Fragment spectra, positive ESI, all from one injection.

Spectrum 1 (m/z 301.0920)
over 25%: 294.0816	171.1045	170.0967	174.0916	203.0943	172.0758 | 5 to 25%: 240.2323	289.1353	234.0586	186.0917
No annotation. RT = 27.4 min

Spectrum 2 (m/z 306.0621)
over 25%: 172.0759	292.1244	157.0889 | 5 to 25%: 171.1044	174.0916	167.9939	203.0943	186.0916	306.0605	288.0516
Not annotated. RT = 27.4 min

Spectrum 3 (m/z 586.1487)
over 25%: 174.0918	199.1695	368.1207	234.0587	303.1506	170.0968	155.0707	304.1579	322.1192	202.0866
Unassigned. RT = 27.4 min

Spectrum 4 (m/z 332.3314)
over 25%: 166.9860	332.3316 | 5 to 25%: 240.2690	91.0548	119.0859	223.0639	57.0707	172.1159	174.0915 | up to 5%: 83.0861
Tentative composition C23H42N+. Some main peaks are unassigned, so the spectrum may be mixed. RT = 27.4 min

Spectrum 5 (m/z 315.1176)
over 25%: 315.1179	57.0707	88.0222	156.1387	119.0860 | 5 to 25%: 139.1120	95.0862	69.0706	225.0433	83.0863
Small ions: 119.0860 C9H11+, 95.0862 C7H11+, 83.0863 C6H11+, 69.0706 C5H9+, 57.0707 C4H9+. Ranked ion formulas (unconfirmed): C17H19N2O2S+ (95% of fragment height). RT = 27.4 min

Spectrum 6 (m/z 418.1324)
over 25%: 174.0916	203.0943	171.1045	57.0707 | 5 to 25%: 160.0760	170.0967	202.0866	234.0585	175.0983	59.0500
Small ions: 59.0500 C3H7O+, 57.0707 C4H9+. Ranked ion formulas (unconfirmed): C15H25NNaO11+ (92% of fragment height). RT = 27.4 min

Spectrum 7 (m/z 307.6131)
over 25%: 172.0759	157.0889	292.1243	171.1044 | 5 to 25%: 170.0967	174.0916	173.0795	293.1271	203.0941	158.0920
Unknown. RT = 27.4 min

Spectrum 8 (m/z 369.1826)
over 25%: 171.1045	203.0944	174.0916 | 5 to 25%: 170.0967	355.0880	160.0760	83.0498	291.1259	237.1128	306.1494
Small ions: 83.0498 C5H7O+. Ranked ion formulas (unconfirmed): C21H25N2O4+ (79% of fragment height). RT = 27.4 min

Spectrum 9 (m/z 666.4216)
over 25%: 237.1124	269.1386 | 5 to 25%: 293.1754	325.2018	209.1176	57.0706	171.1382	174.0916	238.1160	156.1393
Ranked ion formulas (unconfirmed): C36H60NO10+ (93% of fragment height). Assuming C36H60NO10+: main product ions: 325.2018 C18H29O5+, 293.1754 C17H25O4+, 269.1386 C14H21O5+, 237.1124 C13H17O4+, 209.1176 C12H17O3+, 171.1382 C10H19O2+, 156.1393 C9H18NO+, 57.0706 C4H9+. RT = 27.4 min

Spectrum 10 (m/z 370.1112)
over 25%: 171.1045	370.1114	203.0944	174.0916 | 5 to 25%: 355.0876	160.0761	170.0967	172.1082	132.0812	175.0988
[M+H]+ of C20H19NO4S; a weak lead is (4-acetylphenyl) 5-(dimethylamino)naphthalene-1-sulfonate, CC(=O)c1ccc(OS(=O)(=O)c2cccc3c(N(C)C)cccc23)cc1 or something close to it. Class: Naphthalenes. (p = 0.52). RT = 27.4 min.
Assigned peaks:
  370.1114 C20H20NO4S+ precursor
  355.0876 C19H17NO4S+•
  203.0944 C12H13NO2+•
  160.0761 C10H10NO+
  132.0812 C9H10N+
Candidates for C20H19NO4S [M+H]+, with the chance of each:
  (4-acetylphenyl) 5-(dimethylamino)naphthalene-1-sulfonate, CC(=O)c1ccc(OS(=O)(=O)c2cccc3c(N(C)C)cccc23)cc1 (39%)
  CC(=O)c1cccc(OS(=O)(=O)c2cccc3c(N(C)C)cccc23)c1 (in silico) (3%)
  other (58%)

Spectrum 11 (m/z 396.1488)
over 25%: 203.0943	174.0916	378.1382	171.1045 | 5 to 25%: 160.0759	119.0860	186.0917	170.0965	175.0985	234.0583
Small ions: 119.0860 C9H11+. Ranked ion formulas (unconfirmed): C19H26NO6S+ (81% of fragment height). RT = 27.4 min

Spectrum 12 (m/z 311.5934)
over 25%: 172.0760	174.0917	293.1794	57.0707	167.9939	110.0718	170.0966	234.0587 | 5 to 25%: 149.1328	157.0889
Small ions: 110.0718 C5H8N3+, 57.0707 C4H9+. RT = 27.4 min

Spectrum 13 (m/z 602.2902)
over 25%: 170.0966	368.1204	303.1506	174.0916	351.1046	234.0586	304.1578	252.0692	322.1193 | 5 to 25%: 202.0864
Ranked ion formulas (unconfirmed): C31H44N3O7S+ (97% of fragment height). RT = 27.4 min

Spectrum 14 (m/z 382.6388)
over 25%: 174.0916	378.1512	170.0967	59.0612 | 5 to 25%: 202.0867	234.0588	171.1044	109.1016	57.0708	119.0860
Small ions: 119.0860 C9H11+, 109.1016 C8H13+, 59.0612 C2H7N2+, 57.0708 C4H9+. RT = 27.4 min

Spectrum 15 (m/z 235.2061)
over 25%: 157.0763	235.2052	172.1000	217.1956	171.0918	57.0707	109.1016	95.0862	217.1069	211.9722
Ion formula C16H27O+; adduct and structure open. (p = 0.91). RT = 27.4 min.
Assigned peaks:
  235.2052 C16H27O+ precursor
  217.1956 C16H25+ (loss of H2O)
  109.1016 C8H13+ (loss of C8H14O)
  95.0862 C7H11+ (loss of C9H16O)
  57.0707 C4H9+ (loss of C12H18O)

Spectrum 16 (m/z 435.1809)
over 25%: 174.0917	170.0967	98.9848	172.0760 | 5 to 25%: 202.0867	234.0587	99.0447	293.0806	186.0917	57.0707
Small ions: 99.0447 C5H7O2+, 57.0707 C4H9+. RT = 27.4 min

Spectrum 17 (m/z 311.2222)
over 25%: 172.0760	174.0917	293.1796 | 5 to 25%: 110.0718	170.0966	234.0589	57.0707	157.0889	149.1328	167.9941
Tentative composition C18H31O4+. The call may need more than this one scan. Some main peaks are unassigned, so the spectrum may be mixed. RT = 27.4 min

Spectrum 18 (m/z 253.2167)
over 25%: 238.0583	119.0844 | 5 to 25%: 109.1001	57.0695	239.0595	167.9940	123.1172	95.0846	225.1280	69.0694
Tentative composition C16H29O2+. Another ion of the same compound would help confirm this. RT = 27.4 min

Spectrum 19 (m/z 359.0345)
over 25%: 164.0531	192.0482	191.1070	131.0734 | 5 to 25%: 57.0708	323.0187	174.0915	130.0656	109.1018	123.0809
C17H15N2OS3+; most likely C17H14N2OS3 as [M+H]+. No structure assigned. Class: Benzothiazoles. This scan alone may not settle the call. (p = 0.74). RT = 27.4 min.
Assigned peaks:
  192.0482 C10H10NOS+ (loss of C7H5NS2)
  164.0531 C9H10NS+ (loss of C8H5NOS2)
  131.0734 C9H9N+•
  130.0656 C9H8N+
Candidates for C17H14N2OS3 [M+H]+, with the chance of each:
  CC(Cn1c(=O)sc2ccccc21)Sc1nc2ccccc2s1 (in silico) (10%)
  O=c1sc2ccccc2n1CCCSc1nc2ccccc2s1 (in silico) (4%)
  other (86%)

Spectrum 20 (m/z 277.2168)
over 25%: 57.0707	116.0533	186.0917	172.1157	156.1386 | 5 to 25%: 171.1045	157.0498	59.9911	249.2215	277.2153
Ion formula C18H29O2+; adduct and structure open. Some main peaks are unassigned, so the spectrum may be mixed. RT = 27.4 min

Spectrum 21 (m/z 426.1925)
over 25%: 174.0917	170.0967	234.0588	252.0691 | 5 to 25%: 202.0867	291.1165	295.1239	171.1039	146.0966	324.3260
Small ions: 146.0966 C10H12N+. RT = 27.4 min

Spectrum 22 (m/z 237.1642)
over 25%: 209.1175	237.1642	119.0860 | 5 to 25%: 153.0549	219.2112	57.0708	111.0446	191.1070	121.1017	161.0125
Small ions: 119.0860 C9H11+, 57.0708 C4H9+. RT = 27.4 min

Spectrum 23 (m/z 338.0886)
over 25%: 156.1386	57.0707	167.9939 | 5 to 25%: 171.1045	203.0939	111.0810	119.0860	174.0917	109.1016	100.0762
Ranked ion formulas (unconfirmed): C16H20NO3S2+ (94% of fragment height). The first would be C16H19NO3S2 as [M+H]+. Assuming C16H20NO3S2+: fragment formulas: 167.9939 C7H6NS2+, 119.0860 C9H11+, 111.0810 C7H11O+, 109.1016 C8H13+, 100.0762 C5H10NO+, 57.0707 C4H9+. RT = 27.5 min

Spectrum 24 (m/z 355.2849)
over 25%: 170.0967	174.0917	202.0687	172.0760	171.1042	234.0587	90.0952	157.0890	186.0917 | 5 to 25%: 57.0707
Tentative composition C21H39O4+. Another ion of the same compound would help confirm this. Some main peaks are unassigned, so the spectrum may be mixed. RT = 27.5 min

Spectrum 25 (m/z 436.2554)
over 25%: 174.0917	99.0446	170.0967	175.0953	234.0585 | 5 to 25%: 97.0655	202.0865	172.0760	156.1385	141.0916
Small ions: 141.0916 C8H13O2+, 99.0446 C5H7O2+, 97.0655 C6H9O+. RT = 27.5 min

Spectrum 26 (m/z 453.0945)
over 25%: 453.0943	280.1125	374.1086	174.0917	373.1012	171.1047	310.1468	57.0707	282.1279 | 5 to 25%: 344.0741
Small ions: 57.0707 C4H9+. RT = 27.5 min

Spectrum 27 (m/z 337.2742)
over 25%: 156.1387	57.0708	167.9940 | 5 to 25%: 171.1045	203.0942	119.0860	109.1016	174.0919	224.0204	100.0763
Tentative composition C21H37O3+. Some main peaks are unassigned, so the spectrum may be mixed. RT = 27.5 min

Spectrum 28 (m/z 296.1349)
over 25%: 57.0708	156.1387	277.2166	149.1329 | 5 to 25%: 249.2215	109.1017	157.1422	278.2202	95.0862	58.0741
Small ions: 95.0862 C7H11+, 57.0708 C4H9+. RT = 27.5 min

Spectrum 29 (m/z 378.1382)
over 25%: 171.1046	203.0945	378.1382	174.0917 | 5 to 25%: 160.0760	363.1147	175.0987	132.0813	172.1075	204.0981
Tentative composition C19H24NO5S+. (p = 0.59). RT = 27.5 min.
Assigned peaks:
  378.1382 C19H24NO5S+ precursor
  363.1147 C18H21NO5S+•
  203.0945 C12H13NO2+•
  160.0760 C10H10NO+
  132.0813 C9H10N+

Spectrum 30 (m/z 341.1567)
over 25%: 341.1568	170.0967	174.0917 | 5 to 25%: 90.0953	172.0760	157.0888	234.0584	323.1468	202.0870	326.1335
Precursor loses H2O to 323.1468. RT = 27.5 min

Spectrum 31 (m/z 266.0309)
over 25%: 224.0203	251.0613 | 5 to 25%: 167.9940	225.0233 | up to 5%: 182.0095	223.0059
Tentative composition C12H12NO2S2+. The call may need more than this one scan. (p = 0.56). RT = 27.5 min.
Assigned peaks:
  224.0203 C10H10NOS2+ (loss of C2H2O)
  182.0095 C8H8NS2+ (loss of C4H4O2)
  167.9940 C7H6NS2+ (loss of C5H6O2)
Candidates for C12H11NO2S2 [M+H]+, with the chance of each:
  3-(1,3-Benzothiazol-2-ylthio)pentane-2,4-dione, CC(=O)C(Sc1nc2ccccc2s1)C(C)=O (39%)
  other (61%)

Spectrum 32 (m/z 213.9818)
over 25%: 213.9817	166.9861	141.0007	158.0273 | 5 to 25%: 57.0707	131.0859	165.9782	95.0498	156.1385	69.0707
Tentative composition C8H8NS3+. The call may need more than this one scan. RT = 27.5 min

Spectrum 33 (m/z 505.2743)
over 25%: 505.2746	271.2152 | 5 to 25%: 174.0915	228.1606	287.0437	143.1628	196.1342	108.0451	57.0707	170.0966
Small ions: 108.0451 C6H6NO+, 57.0707 C4H9+. RT = 27.5 min

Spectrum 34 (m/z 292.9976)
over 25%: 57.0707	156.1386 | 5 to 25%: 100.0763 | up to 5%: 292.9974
Small ions: 57.0707 C4H9+. RT = 27.5 min

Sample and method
Source given for the study: environmental samples
Sample metadata: material: fracking fluid; method: amino acid targeted analysis
Dataset: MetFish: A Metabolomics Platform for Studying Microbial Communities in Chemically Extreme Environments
